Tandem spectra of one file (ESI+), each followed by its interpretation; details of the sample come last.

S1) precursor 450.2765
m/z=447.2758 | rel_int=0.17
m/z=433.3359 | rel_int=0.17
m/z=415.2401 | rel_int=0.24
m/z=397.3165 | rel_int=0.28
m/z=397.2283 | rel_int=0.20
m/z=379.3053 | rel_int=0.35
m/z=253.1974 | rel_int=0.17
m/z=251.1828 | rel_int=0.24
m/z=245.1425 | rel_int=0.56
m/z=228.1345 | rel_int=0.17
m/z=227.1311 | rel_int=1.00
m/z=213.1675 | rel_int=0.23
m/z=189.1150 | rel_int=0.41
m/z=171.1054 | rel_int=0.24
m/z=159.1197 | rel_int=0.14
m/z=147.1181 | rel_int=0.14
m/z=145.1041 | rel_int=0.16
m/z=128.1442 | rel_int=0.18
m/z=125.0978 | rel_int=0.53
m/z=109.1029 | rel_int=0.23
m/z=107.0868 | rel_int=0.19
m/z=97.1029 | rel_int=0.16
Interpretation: Precursor loses H2O + NH3 to 415.2401. Low-mass fragments fit 128.1442 C8H18N+. RT = 4.8 min

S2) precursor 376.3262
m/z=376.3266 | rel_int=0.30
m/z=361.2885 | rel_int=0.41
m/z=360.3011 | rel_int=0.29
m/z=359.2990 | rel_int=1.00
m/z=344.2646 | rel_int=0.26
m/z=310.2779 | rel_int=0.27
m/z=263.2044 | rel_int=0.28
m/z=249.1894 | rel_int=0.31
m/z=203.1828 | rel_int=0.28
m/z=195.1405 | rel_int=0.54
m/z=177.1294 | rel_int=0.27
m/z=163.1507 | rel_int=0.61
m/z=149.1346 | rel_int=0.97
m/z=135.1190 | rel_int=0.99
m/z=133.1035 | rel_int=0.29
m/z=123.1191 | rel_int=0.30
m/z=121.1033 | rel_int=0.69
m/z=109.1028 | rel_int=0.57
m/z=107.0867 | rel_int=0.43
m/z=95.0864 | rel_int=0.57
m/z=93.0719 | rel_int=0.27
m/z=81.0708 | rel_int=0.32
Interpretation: Precursor loses NH3 to 359.2990. Low-mass fragments fit 95.0864 C7H11+. RT = 4.9 min

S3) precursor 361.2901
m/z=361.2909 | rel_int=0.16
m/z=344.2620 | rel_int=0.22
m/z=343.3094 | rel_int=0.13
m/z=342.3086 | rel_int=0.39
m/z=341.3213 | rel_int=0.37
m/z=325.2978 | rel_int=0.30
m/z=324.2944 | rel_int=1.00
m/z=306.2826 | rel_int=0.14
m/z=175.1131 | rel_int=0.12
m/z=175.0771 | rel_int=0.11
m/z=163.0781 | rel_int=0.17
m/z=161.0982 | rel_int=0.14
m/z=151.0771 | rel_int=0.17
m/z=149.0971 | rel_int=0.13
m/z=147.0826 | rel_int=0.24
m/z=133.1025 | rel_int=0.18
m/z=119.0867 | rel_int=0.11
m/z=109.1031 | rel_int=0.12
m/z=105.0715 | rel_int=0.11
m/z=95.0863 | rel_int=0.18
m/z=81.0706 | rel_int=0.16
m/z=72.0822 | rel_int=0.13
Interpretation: Low-mass fragments fit 149.0971 C10H13O+, 95.0863 C7H11+, 81.0706 C6H9+. RT = 4.9 min

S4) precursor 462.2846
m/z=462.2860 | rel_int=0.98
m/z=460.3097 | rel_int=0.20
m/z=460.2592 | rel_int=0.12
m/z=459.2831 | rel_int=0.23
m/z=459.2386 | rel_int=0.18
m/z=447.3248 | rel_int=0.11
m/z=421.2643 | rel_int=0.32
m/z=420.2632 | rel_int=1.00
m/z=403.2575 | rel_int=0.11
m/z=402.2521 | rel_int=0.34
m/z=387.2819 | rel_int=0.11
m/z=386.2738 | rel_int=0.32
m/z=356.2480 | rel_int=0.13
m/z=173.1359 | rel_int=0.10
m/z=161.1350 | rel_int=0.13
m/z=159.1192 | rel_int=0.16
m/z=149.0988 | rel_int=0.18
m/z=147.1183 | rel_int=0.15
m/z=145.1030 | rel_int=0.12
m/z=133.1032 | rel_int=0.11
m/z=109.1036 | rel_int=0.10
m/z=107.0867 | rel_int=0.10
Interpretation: No confident match or formula. RT = 4.9 min

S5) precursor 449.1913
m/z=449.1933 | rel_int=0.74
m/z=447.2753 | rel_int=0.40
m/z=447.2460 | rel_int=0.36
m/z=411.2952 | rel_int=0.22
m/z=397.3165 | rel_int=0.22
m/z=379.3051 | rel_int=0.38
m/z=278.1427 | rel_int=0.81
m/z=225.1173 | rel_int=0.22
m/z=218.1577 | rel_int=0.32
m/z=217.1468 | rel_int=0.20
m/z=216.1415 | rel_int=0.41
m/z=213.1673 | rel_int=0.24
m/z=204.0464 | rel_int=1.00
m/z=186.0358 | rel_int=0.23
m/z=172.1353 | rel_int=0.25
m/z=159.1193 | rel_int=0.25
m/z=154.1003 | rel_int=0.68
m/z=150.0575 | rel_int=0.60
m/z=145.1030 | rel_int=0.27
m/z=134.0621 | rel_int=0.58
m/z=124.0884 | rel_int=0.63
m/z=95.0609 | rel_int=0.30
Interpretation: Low-mass fragments fit 95.0609 C5H7N2+. RT = 4.9 min

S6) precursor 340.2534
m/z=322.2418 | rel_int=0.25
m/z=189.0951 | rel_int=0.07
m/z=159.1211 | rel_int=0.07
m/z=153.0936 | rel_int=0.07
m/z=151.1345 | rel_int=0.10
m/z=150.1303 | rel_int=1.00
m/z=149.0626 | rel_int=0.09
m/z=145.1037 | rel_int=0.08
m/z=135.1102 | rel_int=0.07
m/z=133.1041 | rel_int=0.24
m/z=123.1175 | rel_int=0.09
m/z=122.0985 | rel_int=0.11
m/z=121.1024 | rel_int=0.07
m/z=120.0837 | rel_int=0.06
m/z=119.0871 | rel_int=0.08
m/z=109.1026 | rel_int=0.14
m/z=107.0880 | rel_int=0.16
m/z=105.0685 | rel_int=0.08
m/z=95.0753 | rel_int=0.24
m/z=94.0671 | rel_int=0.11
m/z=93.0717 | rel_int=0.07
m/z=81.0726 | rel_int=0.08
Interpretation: Precursor loses H2O to 322.2418. Low-mass fragments fit 123.1175 C9H15+. RT = 4.9 min

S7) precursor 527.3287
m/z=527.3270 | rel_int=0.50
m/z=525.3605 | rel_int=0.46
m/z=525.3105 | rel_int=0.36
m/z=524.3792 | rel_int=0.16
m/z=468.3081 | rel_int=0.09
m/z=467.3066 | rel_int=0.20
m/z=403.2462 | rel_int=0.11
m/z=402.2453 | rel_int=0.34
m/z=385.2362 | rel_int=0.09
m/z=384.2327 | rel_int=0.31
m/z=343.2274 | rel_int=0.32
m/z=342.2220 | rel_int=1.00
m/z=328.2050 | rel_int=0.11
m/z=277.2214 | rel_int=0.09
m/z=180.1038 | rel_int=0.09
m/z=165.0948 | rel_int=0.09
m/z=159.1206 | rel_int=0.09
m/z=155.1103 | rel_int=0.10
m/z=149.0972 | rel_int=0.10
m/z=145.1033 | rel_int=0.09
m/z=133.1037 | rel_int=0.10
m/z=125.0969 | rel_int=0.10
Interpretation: Precursor loses C2H4O2 to 467.3066. Low-mass fragments fit 125.0969 C8H13O+. RT = 4.9 min

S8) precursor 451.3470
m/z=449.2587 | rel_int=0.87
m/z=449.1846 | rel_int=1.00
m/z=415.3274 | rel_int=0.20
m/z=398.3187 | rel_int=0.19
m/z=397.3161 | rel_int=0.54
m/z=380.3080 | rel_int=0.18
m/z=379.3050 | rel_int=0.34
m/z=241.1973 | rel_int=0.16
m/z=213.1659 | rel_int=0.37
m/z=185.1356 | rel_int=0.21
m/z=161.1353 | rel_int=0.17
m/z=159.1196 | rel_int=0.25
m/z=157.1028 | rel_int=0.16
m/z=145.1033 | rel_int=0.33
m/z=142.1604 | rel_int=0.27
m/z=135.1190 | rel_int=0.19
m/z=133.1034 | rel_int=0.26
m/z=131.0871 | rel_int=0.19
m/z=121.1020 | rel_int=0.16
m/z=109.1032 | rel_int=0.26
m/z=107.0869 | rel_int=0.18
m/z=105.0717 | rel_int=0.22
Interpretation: Precursor loses 3 H2O to 397.3161. Low-mass fragments fit 121.1020 C9H13+. RT = 5.0 min

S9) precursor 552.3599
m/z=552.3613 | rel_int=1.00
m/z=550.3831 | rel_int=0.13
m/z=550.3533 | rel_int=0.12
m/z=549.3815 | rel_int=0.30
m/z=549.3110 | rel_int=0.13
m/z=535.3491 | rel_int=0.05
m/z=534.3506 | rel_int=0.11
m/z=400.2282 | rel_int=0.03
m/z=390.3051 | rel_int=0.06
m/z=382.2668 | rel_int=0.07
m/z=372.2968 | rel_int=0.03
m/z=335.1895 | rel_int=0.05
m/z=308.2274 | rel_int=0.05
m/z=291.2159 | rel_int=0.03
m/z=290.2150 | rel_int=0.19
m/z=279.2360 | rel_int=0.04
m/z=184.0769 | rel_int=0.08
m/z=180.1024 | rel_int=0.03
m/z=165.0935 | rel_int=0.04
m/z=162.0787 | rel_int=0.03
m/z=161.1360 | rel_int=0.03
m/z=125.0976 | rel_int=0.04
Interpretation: Precursor loses H2O to 534.3506, C6H10O5 to 390.3051, C6H12O6 to 372.2968. RT = 5.0 min

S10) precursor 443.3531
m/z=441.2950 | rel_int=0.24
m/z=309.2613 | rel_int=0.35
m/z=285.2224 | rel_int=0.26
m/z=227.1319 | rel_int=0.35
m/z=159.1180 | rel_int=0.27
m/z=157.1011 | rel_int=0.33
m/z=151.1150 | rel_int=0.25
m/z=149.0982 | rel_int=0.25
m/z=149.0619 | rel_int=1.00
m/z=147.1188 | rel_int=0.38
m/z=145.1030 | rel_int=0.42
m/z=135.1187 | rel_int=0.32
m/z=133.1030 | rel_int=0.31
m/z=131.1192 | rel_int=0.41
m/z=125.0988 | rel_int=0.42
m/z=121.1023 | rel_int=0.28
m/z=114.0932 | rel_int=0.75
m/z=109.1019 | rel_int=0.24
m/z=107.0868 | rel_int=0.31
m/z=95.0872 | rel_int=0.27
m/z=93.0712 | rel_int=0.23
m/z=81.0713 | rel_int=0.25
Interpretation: Composition C29H47O3+; not identified further. Much of the strong signal is not assigned to this ion. RT = 5.0 min

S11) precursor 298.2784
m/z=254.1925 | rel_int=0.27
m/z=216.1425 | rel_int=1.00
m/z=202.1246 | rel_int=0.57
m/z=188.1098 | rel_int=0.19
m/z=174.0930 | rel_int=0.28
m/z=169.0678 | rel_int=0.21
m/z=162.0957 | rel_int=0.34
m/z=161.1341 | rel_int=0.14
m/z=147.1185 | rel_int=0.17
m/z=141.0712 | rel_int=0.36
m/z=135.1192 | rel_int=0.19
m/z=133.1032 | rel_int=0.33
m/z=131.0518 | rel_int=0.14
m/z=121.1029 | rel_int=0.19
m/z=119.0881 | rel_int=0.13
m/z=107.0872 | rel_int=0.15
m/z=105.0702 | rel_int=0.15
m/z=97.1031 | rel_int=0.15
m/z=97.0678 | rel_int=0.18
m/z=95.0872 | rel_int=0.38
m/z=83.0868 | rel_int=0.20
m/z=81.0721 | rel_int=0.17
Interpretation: No confident match or formula. RT = 5.0 min

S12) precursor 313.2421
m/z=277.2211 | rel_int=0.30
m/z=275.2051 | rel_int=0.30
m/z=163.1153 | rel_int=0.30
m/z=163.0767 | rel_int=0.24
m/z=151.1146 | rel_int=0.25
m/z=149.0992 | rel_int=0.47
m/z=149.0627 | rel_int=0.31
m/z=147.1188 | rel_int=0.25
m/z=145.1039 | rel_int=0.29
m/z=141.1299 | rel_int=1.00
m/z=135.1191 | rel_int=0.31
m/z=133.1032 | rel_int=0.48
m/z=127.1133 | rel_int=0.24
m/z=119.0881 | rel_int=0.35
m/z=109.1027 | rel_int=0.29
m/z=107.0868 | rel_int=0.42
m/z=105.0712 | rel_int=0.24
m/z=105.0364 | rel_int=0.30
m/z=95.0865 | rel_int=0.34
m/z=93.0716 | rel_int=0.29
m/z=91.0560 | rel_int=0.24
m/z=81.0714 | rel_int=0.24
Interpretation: Precursor loses 2 H2O to 277.2211. RT = 5.0 min

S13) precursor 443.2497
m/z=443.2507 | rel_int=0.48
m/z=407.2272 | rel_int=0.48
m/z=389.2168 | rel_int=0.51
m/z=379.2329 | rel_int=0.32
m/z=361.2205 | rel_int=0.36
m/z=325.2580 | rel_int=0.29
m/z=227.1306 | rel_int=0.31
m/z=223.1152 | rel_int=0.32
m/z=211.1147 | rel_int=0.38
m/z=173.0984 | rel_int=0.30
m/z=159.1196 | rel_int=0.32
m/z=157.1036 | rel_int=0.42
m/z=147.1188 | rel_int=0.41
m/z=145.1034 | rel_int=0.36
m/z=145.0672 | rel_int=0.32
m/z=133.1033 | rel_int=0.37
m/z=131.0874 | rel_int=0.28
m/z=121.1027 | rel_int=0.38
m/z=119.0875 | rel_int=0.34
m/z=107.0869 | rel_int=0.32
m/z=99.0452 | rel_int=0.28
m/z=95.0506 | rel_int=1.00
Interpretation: Precursor loses 2 H2O to 407.2272, 3 H2O to 389.2168, CH2O2 + H2O to 379.2329. RT = 5.0 min

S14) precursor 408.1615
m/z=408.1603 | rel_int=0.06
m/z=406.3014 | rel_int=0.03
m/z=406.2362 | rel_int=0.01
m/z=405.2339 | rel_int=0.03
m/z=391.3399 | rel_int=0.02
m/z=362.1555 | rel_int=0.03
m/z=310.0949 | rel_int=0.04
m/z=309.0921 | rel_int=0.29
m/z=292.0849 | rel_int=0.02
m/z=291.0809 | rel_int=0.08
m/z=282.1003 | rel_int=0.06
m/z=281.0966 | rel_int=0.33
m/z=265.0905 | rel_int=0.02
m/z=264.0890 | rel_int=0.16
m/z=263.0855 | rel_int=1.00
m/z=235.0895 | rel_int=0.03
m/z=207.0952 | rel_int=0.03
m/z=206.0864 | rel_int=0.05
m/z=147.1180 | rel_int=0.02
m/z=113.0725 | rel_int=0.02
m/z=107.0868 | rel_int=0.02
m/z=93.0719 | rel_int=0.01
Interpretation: Formula candidates: C20H28ClN3O2P+ (79% of fragment height). RT = 5.1 min

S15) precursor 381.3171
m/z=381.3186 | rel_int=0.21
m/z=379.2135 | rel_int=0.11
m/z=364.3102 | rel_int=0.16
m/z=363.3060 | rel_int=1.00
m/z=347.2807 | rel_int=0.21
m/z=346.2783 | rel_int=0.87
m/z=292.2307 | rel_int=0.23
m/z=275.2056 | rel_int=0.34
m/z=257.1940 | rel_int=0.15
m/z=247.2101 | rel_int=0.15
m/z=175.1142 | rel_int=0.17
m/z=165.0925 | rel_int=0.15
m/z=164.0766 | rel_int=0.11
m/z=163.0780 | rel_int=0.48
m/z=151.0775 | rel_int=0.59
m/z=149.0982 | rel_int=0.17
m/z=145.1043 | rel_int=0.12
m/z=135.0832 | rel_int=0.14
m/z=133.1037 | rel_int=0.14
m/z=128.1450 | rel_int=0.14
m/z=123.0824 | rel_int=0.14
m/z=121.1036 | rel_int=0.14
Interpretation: Precursor loses H2O to 363.3060. RT = 5.1 min

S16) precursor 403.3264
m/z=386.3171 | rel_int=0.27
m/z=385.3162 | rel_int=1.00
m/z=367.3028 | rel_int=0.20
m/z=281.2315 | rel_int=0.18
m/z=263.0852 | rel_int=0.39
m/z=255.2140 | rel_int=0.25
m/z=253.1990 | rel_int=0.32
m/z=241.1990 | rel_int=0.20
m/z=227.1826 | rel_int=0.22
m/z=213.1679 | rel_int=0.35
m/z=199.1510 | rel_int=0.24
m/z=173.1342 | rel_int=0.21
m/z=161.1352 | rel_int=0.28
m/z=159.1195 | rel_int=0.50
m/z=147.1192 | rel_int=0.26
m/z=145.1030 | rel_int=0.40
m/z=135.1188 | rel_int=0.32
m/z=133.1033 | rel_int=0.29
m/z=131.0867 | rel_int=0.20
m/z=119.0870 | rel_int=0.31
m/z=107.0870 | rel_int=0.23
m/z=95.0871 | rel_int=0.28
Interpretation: Precursor loses H2O to 385.3162. RT = 5.1 min

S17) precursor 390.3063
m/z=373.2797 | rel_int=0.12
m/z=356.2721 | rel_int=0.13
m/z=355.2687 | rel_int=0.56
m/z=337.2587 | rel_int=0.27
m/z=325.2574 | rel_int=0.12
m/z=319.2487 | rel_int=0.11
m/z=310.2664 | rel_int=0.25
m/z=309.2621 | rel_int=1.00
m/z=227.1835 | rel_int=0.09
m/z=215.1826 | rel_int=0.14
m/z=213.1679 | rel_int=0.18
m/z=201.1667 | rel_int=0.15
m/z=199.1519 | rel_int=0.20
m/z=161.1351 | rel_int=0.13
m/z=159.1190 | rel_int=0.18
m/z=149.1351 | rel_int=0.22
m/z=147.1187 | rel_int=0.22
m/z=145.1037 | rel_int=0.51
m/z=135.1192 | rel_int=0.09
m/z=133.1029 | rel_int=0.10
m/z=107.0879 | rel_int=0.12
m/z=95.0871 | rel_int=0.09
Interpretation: Precursor loses NH3 to 373.2797, H2O + NH3 to 355.2687. RT = 5.1 min

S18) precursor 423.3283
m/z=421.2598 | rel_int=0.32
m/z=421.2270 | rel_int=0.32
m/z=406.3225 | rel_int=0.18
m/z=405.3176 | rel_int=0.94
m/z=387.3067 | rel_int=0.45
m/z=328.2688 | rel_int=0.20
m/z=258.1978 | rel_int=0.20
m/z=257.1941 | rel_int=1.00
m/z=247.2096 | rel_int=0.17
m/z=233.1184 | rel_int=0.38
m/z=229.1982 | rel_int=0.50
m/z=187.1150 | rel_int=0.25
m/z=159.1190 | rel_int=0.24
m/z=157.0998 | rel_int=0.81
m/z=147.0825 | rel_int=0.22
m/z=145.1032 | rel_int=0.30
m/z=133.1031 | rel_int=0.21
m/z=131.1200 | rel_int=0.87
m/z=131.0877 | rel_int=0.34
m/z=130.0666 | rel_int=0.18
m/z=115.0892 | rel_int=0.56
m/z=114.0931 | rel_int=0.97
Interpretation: Precursor loses H2O to 405.3176, 2 H2O to 387.3067. RT = 5.1 min

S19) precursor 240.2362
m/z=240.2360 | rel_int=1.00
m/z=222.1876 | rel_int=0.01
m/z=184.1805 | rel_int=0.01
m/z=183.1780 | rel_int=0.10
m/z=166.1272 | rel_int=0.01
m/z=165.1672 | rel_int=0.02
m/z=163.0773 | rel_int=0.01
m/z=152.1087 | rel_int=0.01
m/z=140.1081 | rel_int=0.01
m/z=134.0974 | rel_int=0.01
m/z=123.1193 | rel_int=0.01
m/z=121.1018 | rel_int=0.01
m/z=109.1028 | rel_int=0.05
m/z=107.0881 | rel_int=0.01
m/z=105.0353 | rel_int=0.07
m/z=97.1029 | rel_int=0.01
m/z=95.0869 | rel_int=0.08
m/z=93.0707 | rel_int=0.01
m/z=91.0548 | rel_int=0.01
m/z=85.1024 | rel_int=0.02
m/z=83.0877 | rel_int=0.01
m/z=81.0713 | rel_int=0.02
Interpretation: Unknown. RT = 5.1 min

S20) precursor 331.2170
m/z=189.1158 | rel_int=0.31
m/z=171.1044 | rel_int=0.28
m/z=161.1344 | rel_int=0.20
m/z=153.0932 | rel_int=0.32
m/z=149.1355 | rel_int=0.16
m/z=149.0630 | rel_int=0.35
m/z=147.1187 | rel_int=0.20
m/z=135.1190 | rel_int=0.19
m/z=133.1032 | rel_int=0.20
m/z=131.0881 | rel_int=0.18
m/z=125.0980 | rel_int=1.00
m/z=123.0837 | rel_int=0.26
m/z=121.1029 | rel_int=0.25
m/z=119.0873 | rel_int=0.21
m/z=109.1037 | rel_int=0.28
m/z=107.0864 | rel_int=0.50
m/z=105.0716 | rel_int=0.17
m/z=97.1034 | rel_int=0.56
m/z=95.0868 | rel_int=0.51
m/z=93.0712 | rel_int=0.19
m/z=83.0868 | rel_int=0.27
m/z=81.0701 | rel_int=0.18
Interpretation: Low-mass fragments fit 107.0864 C8H11+, 81.0701 C6H9+. RT = 5.2 min

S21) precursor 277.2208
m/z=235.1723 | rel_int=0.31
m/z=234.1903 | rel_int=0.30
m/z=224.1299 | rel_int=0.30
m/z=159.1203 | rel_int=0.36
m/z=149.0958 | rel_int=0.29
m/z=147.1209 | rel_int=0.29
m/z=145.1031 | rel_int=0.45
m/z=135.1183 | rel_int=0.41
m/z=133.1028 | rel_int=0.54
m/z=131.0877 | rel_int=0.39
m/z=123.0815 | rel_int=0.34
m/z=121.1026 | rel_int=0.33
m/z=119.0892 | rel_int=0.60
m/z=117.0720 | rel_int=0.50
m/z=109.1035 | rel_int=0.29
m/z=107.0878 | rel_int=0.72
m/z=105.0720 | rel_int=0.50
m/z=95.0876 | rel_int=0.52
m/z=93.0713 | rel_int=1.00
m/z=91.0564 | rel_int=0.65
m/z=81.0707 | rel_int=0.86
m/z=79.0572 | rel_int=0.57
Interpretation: Unassigned. RT = 5.3 min

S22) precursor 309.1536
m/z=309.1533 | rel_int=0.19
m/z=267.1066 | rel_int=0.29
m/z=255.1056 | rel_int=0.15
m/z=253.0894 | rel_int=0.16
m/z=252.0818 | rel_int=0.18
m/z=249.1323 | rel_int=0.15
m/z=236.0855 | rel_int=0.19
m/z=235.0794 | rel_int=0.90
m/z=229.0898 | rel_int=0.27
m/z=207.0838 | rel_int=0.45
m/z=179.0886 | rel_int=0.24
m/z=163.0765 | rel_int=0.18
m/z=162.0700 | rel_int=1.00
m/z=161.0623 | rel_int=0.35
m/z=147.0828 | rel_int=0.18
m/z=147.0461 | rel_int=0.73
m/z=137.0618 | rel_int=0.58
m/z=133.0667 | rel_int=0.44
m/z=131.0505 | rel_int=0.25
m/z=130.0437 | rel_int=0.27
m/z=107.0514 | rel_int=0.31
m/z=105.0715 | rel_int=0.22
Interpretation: Precursor loses C3H6 to 267.1066, C2H4O2 to 249.1323. RT = 5.3 min

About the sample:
Organism: Mus musculus
MS platform: impact
Preparation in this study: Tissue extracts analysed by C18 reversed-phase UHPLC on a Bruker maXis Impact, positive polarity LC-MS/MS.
Treatment: Trichomonas colonization
Method: C18 RP-UHPLC positive maXis Impact
Material: vagina
